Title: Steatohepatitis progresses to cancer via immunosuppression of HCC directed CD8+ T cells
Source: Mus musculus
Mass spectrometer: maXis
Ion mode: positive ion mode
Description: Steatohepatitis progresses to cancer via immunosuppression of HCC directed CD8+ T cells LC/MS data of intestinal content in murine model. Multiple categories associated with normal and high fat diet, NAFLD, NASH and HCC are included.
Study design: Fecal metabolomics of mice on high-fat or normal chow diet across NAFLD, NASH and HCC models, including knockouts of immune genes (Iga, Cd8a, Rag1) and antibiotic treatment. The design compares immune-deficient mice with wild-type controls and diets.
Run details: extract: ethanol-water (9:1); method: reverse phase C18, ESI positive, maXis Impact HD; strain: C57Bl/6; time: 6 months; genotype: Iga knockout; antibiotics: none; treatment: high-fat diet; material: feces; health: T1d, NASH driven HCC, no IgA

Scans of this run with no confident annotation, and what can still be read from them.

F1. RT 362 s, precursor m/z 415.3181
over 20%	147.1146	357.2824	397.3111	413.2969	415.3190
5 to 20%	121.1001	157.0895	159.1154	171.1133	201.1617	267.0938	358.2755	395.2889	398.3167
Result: Composition C27H43O3+; not identified further. This scan alone may not settle the call.

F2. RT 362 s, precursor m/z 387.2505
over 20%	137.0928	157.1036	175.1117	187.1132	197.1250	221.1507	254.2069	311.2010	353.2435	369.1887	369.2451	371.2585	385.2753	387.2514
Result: Best ion formula, uncertain: C22H36NaO4+.

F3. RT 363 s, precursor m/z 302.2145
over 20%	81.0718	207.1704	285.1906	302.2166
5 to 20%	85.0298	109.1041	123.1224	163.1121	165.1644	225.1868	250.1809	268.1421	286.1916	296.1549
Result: Not annotated.
